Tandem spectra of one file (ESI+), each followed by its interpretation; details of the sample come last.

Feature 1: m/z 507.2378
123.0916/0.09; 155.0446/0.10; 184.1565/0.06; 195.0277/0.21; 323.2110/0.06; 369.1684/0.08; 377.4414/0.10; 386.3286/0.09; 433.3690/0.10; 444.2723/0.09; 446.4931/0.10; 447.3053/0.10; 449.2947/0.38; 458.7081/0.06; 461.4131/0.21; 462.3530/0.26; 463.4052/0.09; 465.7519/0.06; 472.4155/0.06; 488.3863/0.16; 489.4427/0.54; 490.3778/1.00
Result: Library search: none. Formula: undetermined. By mass alone: 155.0446 C6H7N2O3+, 123.0916 C7H11N2+. RT 806 s.

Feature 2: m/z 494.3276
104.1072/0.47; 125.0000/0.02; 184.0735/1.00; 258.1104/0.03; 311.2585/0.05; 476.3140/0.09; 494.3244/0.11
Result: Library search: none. Tentative formulas, best first: C31H44NO4+ 0.66. Assuming C31H44NO4+: fragments: 476.3140 C31H42NO3+, 311.2585 C19H35O3+, 104.1072 C5H14NO+. RT 835 s.

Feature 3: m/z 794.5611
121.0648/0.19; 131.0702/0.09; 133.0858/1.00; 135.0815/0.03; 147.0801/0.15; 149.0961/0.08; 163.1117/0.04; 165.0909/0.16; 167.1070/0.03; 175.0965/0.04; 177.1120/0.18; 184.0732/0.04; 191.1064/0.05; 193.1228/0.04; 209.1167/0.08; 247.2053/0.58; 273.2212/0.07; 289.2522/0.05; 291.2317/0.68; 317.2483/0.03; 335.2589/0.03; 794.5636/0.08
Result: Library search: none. Formula: undetermined. By mass alone: 149.0961 C10H13O+, 133.0858 C6H13O3+, 131.0702 C6H11O3+, 121.0648 C8H9O+. RT 852 s.

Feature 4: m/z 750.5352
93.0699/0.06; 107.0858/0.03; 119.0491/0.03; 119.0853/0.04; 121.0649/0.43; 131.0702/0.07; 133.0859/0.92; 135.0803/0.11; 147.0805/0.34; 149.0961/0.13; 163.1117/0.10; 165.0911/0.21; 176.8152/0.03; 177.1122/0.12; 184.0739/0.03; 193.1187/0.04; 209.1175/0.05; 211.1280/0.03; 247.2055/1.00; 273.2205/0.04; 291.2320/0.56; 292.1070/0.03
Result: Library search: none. Tentative formulas, best first: C39H76NO12+ 0.67. Assuming C39H76NO12+: peaks explained: 291.2320 C19H31O2+, 247.2055 C17H27O+, 209.1175 C12H17O3+, 177.1122 C8H17O4+, 165.0911 C10H13O2+, 163.1117 C11H15O+, 149.0961 C10H13O+, 147.0805 C10H11O+, 135.0803 C9H11O+, 133.0859 C6H13O3+, 131.0702 C6H11O3+, 121.0649 C8H9O+, 119.0853 C9H11+, 93.0699 C7H9+. RT 853 s.

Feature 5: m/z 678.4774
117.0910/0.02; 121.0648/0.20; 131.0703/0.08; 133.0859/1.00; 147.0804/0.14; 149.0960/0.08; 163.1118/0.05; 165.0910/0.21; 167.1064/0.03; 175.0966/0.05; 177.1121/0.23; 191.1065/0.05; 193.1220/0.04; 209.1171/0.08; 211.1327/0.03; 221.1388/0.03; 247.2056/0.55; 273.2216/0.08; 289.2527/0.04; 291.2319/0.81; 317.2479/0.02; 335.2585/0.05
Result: [M+NH4]+ of C35H64O11; a weak lead is CCCCCCCCCc1ccc(OCCOCCOCCOCCOCCOCCOCCOCCOCCOCCO)cc1 or something close to it. Class: Phenol ethers. (p = 0.53). RT 854 s.
Peak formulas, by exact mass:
  335.2585 C21H35O3+
  291.2319 C19H31O2+
  273.2216 C19H29O+
  247.2056 C17H27O+
  209.1171 C12H17O3+
  191.1065 C12H15O2+
  177.1121 C8H17O4+
  175.0966 C8H15O4+
  165.0910 C10H13O2+
  163.1118 C11H15O+
  149.0960 C10H13O+
  147.0804 C10H11O+
  133.0859 C6H13O3+
  131.0703 C6H11O3+
  121.0648 C8H9O+
Ranked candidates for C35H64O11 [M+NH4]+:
  CCCCCCCCCc1ccc(OCCOCCOCCOCCOCCOCCOCCOCCOCCOCCO)cc1 (18%)
  CC(C)CC(C)CC(C)c1ccc(OCCOCCOCCOCCOCCOCCOCCOCCOCCOCCO)cc1 (6%)
  CCC(C)CCC(CC)c1ccc(OCCOCCOCCOCCOCCOCCOCCOCCOCCOCCO)cc1 (6%)
  CCCCCCC(C)(C)c1ccc(OCCOCCOCCOCCOCCOCCOCCOCCOCCOCCO)cc1 (4%)
  CC(C)CCCCCCc1ccc(OCCOCCOCCOCCOCCOCCOCCOCCOCCOCCO)cc1 (3%)
  none of these (63%)

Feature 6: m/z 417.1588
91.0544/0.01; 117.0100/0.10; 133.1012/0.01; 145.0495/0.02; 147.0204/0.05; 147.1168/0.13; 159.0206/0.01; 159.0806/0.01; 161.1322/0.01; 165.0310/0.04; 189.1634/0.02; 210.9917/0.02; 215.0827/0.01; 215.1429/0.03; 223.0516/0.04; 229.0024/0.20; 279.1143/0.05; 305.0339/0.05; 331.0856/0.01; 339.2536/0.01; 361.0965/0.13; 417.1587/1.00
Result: [M+H]+ of C19H30O6P2; a weak lead is CC(C)(C)c1ccc(OP2OCC3(COP(O)OC3)CO2)c(C(C)(C)C)c1 or something close to it. (p = 0.51). RT 858 s.
Peak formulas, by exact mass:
  417.1587 precursor
  361.0965 C15H23O6P2+ (loss of C4H8)
  331.0856 C14H21O5P2+ (loss of C5H10O)
  305.0339 C11H15O6P2+
  279.1143 C15H20O3P+
  229.0024 C5H11O6P2+
  223.0516 C11H12O3P+
  215.1429 C15H19O+
  215.0827 C10H16O3P+
  210.9917 C5H9O5P2+
  189.1634 C14H21+
  161.1322 C12H17+
  159.0806 C11H11O+
  159.0206 C6H8O3P+
  147.1168 C11H15+
  147.0204 C5H8O3P+
  133.1012 C10H13+
  91.0544 C7H7+
Ranked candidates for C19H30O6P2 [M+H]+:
  CC(C)(C)c1ccc(OP2OCC3(COP(O)OC3)CO2)c(C(C)(C)C)c1 (35%)
  none of these (65%)

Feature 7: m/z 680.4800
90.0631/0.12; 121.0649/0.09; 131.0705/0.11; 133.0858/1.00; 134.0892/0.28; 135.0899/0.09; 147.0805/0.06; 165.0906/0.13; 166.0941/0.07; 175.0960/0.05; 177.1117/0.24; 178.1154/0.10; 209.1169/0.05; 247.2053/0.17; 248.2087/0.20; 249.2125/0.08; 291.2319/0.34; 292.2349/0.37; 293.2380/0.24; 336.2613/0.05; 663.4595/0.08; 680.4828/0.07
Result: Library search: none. Formula: undetermined. By mass alone: 133.0858 C6H13O3+, 131.0705 C6H11O3+, 121.0649 C8H9O+. RT 880 s.

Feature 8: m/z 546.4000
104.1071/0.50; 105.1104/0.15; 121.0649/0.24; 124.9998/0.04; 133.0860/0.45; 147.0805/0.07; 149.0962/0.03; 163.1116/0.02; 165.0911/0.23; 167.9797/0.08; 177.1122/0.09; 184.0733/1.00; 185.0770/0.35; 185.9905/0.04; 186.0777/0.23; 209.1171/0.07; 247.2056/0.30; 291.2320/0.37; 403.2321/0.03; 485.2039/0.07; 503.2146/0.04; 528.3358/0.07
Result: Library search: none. Formula: undetermined. By mass alone: 133.0860 C6H13O3+, 121.0649 C8H9O+, 104.1071 C5H14NO+. RT 891 s.

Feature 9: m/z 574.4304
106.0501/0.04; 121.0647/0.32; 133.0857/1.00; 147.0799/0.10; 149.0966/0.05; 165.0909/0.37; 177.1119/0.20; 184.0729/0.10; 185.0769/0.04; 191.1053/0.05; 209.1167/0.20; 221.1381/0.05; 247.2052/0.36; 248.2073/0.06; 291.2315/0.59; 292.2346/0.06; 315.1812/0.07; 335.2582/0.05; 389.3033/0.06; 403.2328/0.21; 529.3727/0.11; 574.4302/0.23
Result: Tentative composition C31H60NO8+. (p = 0.56). RT 896 s.
Peak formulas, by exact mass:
  574.4302 precursor
  529.3727 C29H53O8+ (loss of C2H7N)
  403.2328 C20H35O8+
  315.1812 C16H27O6+
  291.2315 C19H31O2+
  247.2052 C17H27O+
  209.1167 C12H17O3+
  165.0909 C10H13O2+
  149.0966 C10H13O+
  147.0799 C10H11O+
  121.0647 C8H9O+

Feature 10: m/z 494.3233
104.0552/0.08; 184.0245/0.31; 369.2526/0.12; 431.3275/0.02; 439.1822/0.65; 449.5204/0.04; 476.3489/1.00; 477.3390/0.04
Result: Tentative composition C24H49NO7P+. Some main peaks are unassigned, so the spectrum may be mixed. RT 899 s.

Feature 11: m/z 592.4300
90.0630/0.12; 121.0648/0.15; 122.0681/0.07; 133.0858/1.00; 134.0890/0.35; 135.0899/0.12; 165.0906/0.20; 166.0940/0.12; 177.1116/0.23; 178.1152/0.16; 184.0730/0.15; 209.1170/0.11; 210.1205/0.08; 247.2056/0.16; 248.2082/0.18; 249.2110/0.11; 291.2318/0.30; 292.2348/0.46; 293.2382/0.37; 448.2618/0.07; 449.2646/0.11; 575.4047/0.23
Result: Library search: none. Formula: undetermined. Precursor loses NH3 to 575.4047. By mass alone: 133.0858 C6H13O3+, 121.0648 C8H9O+. RT 902 s.

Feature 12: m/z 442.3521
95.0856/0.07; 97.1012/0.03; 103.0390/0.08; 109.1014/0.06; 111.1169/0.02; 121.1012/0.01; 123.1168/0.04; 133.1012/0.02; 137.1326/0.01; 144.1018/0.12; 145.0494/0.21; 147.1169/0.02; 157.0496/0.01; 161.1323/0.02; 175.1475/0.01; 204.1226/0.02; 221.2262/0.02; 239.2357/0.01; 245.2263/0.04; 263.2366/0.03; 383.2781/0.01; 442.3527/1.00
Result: Tentative composition C25H48NO5+. (p = 0.59). RT 921 s.
Peak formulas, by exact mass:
  442.3527 precursor
  383.2781 C22H39O5+ (loss of C3H9N)
  263.2366 C18H31O+
  221.2262 C16H29+
  204.1226 C9H18NO4+
  175.1475 C13H19+
  161.1323 C12H17+
  157.0496 C7H9O4+
  147.1169 C11H15+
  145.0494 C6H9O4+
  144.1018 C7H14NO2+
  137.1326 C10H17+
  133.1012 C10H13+
  123.1168 C9H15+
  121.1012 C9H13+
  111.1169 C8H15+
  109.1014 C8H13+
  103.0390 C4H7O3+
  97.1012 C7H13+
  95.0856 C7H11+

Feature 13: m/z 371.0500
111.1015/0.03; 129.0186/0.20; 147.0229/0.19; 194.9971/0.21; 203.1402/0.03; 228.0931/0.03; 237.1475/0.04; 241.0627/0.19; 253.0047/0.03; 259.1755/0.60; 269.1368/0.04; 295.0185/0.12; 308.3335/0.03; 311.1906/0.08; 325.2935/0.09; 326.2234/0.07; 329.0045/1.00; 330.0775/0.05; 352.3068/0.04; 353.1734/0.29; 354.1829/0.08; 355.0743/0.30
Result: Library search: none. Formula: undetermined. Precursor loses C3H6 to 329.0045. By mass alone: 129.0186 C5H5O4+. RT 939 s.

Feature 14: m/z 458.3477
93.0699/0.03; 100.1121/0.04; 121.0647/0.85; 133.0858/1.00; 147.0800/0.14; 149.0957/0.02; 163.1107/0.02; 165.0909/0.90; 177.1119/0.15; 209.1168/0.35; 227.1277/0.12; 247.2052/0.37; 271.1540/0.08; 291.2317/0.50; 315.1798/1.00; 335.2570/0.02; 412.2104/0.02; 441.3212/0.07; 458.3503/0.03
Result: [M+NH4]+ of C25H44O6; a weak lead is CCCCCCC(C)(C)c1ccc(OCCOCCOCCOCCOCCO)cc1 or something close to it. (p = 0.52). RT 939 s.
Peak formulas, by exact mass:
  458.3503 precursor
  441.3212 C25H45O6+ (loss of NH3)
  315.1798 C16H27O6+
  271.1540 C14H23O5+
  247.2052 C17H27O+
  227.1277 C12H19O4+
  209.1168 C12H17O3+
  165.0909 C10H13O2+
  147.0800 C10H11O+
  121.0647 C8H9O+
Ranked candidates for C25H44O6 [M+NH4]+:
  CCCCCCC(C)(C)c1ccc(OCCOCCOCCOCCOCCO)cc1 (26%)
  CCCCCCCCCc1ccc(OCCOCCOCCOCCOCCO)cc1 (11%)
  CCCCCC(C)(CC)c1ccc(OCCOCCOCCOCCOCCO)cc1 (4%)
  CCC(C)CCC(CC)c1ccc(OCCOCCOCCOCCOCCO)cc1 (4%)
  none of these (55%)

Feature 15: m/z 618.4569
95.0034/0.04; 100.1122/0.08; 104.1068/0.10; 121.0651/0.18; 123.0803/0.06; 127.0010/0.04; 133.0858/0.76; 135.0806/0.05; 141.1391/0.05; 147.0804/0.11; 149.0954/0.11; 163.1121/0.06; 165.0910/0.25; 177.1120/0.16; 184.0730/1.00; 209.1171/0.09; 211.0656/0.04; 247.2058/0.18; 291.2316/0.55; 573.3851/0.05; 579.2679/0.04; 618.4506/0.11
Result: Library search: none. Formula: undetermined. By mass alone: 163.1121 C11H15O+, 141.1391 C8H17N2+, 135.0806 C9H11O+, 133.0858 C6H13O3+, 123.0803 C8H11O+, 121.0651 C8H9O+, 104.1068 C5H14NO+, 100.1122 C6H14N+. RT 944 s.

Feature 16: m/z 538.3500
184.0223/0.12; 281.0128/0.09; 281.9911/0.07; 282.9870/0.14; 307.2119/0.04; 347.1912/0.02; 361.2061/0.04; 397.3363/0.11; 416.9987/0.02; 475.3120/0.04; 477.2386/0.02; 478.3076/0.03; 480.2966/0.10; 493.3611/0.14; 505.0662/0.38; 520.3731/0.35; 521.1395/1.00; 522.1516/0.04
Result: Tentative composition C26H53NO8P+. Some main peaks are unassigned, so the spectrum may be mixed. RT 1136 s.

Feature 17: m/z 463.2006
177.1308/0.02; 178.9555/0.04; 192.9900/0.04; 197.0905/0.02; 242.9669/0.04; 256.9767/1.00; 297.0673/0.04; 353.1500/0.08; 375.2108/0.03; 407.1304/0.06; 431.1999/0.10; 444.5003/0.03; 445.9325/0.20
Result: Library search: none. Formula: undetermined. RT 1191 s.

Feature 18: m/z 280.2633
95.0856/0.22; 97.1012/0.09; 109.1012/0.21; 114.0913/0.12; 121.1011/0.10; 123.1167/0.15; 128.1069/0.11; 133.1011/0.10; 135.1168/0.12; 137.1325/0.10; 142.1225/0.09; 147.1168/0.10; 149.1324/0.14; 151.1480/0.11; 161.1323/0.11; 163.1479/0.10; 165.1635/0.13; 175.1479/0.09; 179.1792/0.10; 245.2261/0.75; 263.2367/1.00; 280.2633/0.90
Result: C18H34NO+; most likely C18H33NO as [M+H]+. No structure assigned. Class: Fatty Acyls. (p = 0.88). RT 1192 s.
Peak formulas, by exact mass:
  280.2633 precursor
  263.2367 C18H31O+ (loss of NH3)
  245.2261 C18H29+ (loss of H2O + NH3)
  179.1792 C13H23+
  165.1635 C12H21+
  163.1479 C12H19+
  151.1480 C11H19+
  149.1324 C11H17+
  147.1168 C11H15+
  142.1225 C8H16NO+
  137.1325 C10H17+
  135.1168 C10H15+
  133.1011 C10H13+
  128.1069 C7H14NO+
  123.1167 C9H15+
  121.1011 C9H13+
  114.0913 C6H12NO+
  109.1012 C8H13+
  97.1012 C7H13+
  95.0856 C7H11+

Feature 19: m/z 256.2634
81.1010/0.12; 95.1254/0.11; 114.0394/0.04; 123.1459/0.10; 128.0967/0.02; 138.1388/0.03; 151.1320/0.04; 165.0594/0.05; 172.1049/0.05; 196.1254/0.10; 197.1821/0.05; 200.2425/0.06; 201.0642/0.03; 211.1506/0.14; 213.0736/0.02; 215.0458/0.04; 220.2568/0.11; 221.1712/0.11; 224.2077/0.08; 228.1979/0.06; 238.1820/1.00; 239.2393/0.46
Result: Tentative composition C16H34NO+. Some main peaks are unassigned, so the spectrum may be mixed. RT 1196 s.

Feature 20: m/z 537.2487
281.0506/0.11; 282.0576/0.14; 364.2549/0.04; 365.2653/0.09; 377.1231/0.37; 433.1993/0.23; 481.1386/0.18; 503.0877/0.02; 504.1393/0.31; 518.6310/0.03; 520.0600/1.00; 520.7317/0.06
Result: Likely siloxane background ion. A better scan would help confirm this. (p = 0.93). RT 1229 s.

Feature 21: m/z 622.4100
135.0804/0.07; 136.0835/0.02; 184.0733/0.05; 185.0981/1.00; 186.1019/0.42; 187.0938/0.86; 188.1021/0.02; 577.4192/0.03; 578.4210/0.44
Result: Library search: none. Formula: undetermined. Precursor loses CO2 to 578.4210. By mass alone: 135.0804 C9H11O+. RT 1262 s.

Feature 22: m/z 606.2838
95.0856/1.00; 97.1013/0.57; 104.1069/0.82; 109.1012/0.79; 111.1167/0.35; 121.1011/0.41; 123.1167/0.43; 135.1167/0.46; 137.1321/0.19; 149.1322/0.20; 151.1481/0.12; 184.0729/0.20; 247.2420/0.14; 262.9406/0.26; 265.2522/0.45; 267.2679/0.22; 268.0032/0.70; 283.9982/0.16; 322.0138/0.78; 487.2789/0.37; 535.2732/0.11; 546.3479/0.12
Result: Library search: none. Formula: undetermined. By mass alone: 151.1481 C11H19+, 149.1322 C11H17+, 137.1321 C10H17+, 135.1167 C10H15+, 123.1167 C9H15+, 121.1011 C9H13+, 111.1167 C8H15+, 109.1012 C8H13+, 104.1069 C5H14NO+, 97.1013 C7H13+, 95.0856 C7H11+. RT 1375 s.

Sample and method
Sample origin: Mus musculus
MS platform: LTQ Orbitrap Velos
Time: 2 days
Material: lung
Method: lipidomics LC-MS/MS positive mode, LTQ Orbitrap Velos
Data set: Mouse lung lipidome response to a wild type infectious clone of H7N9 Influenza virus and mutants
